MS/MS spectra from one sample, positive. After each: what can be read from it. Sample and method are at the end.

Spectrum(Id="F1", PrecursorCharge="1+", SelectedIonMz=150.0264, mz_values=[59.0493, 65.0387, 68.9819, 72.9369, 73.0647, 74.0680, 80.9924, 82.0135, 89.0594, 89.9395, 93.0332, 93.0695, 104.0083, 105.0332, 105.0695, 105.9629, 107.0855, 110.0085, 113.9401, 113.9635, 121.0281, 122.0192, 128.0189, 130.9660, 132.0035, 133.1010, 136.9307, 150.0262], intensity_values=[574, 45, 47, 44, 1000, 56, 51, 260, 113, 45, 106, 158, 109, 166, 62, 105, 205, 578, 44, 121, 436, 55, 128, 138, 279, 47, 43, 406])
Unassigned. Retention time: 119 s.

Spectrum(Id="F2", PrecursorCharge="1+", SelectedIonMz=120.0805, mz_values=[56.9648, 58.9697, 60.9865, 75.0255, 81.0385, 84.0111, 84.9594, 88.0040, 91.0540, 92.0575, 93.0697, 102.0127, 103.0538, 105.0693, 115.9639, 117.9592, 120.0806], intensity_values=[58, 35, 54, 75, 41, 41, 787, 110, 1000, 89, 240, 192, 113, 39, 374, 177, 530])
Peaks explained: 93.0697 C7H9+, 91.0540 C7H7+. Composition C8H10N+; not identified further. Possibly formed in the source. Retention time: 119 s.

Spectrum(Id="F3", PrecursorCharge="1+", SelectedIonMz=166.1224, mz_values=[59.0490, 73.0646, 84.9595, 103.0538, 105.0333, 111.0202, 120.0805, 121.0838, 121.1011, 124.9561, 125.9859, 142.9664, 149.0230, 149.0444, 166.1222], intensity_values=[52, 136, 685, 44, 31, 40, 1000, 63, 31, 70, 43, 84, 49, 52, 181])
Assigned ions: 120.0805 C8H10N+, 103.0538 C8H7+, 73.0646 C4H9O+, 59.0490 C3H7O+. Best ion formula, uncertain: C10H16NO+. Retention time: 119 s.

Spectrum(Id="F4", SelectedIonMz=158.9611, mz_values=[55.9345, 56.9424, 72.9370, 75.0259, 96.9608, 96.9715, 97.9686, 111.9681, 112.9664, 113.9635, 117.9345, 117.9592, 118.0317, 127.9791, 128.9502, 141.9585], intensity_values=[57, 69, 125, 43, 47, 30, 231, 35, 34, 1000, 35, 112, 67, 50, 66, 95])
Reads as inorganic or metal-containing ion. Retention time: 119 s.

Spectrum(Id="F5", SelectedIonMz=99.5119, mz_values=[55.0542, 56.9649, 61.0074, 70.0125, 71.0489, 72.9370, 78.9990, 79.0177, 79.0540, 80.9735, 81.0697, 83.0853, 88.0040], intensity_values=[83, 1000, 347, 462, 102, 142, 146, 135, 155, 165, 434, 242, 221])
Unassigned. Retention time: 120 s.

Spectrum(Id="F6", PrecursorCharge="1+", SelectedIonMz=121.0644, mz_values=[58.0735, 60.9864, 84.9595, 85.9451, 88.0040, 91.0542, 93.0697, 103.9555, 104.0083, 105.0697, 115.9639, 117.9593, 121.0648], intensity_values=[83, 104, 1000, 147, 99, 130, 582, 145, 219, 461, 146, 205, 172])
Composition C8H9O+; not identified further. This scan alone may not settle the call. Much of the strong signal is not assigned to this ion. Retention time: 122 s.

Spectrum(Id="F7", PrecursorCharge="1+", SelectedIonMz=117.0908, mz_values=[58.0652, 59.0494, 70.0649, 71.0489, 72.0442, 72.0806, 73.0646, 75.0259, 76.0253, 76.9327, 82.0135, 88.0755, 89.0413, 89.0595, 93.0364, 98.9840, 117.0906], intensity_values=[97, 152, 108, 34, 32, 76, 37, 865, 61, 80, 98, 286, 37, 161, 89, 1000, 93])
Mass differences fit C2H4 to 89.0595. Fragments with one fitting formula: 89.0595 C4H9O2+, 88.0755 C4H10NO+, 72.0806 C4H10N+, 70.0649 C4H8N+, 59.0494 C3H7O+, 58.0652 C3H8N+. Retention time: 122 s.

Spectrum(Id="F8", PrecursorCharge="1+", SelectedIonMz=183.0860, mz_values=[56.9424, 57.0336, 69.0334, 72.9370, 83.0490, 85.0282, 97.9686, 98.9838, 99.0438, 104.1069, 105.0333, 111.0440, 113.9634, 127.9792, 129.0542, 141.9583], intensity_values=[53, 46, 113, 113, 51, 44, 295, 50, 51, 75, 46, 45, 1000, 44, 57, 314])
Assigned ions: 129.0542 C6H9O3+, 69.0334 C4H5O+. Composition C6H15O6+; not identified further. Much of the strong signal is not assigned to this ion. Retention time: 122 s.

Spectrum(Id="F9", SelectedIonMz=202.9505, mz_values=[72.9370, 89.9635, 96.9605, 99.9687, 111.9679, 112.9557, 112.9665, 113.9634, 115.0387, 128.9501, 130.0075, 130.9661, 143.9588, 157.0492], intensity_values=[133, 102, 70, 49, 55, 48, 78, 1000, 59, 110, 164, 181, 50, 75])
Reads as inorganic or metal-containing ion. Retention time: 123 s.

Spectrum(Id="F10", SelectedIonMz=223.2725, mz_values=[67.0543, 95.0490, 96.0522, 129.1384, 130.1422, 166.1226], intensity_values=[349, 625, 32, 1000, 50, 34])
Unknown. Retention time: 123 s.

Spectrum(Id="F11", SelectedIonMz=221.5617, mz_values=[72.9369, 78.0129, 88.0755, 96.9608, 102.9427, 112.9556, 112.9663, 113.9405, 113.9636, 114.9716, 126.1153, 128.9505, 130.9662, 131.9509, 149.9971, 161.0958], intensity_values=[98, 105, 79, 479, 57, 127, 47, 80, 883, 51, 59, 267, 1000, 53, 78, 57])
Reads as inorganic or metal-containing ion. Retention time: 124 s.

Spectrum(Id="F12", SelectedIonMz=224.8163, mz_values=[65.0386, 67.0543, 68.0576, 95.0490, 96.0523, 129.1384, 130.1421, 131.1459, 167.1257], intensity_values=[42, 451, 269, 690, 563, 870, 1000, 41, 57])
Not annotated. Retention time: 124 s.

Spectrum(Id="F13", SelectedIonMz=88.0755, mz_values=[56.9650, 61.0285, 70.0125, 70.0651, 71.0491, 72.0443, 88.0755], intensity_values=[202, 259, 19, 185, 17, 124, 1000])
Assigned ions: 72.0443 C3H6NO+, 71.0491 C4H7O+, 70.0651 C4H8N+. Ion C4H10NO+, likely [M+H]+ of C4H9NO; structure open. Retention time: 124 s.

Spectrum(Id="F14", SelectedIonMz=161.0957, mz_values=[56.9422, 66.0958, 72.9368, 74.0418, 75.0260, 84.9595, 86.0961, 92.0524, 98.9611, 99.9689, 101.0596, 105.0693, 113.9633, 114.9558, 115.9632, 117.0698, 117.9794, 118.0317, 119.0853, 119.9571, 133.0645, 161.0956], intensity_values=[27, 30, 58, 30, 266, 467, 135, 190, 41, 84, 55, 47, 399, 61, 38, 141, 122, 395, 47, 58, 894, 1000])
Mass differences fit C2H4 to 133.0645. Fragments with one fitting formula: 119.0853 C9H11+, 117.0698 C9H9+, 105.0693 C8H9+, 86.0961 C5H12N+. Retention time: 125 s.

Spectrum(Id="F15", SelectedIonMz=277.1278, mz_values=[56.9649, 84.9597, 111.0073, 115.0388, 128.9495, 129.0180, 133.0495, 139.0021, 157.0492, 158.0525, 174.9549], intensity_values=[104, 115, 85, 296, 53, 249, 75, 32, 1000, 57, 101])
Assigned ions: 157.0492 C7H9O4+, 129.0180 C5H5O4+, 115.0388 C5H7O3+, 111.0073 C5H3O3+. Likely Triethyl citrate, CCOC(=O)CC(O)(CC(=O)OCC)C(=O)OCC (C12H20O7, [M+H]+). Likely class: Carboxylic acids and derivatives. Retention time: 125 s.
Ranked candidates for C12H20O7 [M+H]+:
Triethyl citrate, CCOC(=O)CC(O)(CC(=O)OCC)C(=O)OCC: 0.74
other: 0.26

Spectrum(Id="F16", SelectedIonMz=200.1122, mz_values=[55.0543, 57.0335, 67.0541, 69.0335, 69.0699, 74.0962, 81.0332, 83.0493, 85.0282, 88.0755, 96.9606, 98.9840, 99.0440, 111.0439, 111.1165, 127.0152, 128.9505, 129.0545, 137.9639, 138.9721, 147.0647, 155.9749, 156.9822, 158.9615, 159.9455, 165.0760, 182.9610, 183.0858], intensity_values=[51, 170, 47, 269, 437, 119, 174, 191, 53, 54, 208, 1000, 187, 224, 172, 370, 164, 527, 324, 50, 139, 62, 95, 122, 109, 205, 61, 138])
Peaks explained: 129.0545 C6H9O3+, 69.0699 C5H9+, 69.0335 C4H5O+. Composition C6H18NO6+; not identified further. Retention time: 125 s.

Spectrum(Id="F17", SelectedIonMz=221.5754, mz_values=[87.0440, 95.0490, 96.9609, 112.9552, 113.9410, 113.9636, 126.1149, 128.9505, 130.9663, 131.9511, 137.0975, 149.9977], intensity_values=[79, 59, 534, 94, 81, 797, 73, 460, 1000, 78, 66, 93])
Reads as inorganic or metal-containing ion. Retention time: 125 s.

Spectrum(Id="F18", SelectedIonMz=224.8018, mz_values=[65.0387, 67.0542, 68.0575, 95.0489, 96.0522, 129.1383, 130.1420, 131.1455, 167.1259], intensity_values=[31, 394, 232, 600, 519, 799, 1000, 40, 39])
Unknown. Retention time: 126 s.

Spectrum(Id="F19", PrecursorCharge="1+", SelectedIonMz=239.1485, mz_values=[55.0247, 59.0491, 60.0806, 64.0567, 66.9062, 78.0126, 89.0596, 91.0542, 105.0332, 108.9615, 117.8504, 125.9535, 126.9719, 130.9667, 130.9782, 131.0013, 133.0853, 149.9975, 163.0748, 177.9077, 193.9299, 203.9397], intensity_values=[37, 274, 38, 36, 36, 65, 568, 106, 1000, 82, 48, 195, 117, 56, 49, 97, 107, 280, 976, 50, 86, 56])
Likely pentaethylene glycol, OCCOCCOCCOCCOCCO (C10H22O6, [M+H]+). This scan alone may not settle the call. Retention time: 127 s.
Ranked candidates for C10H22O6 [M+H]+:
pentaethylene glycol, OCCOCCOCCOCCOCCO: 0.81
other: 0.19

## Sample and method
The study covers: Aspergillaceae sp., Meruliaceae sp.
Instrument: Q Exactive Plus
Study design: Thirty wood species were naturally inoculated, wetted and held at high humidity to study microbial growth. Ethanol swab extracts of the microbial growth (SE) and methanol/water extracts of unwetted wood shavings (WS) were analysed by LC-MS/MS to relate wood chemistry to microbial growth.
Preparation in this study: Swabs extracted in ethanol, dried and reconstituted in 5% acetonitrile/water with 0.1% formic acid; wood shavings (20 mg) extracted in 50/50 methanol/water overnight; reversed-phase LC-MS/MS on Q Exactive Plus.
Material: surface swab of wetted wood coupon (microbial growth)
Extract: ethanol swab extract
Method: reverse phase LC-MS/MS, Q Exactive Plus
Project: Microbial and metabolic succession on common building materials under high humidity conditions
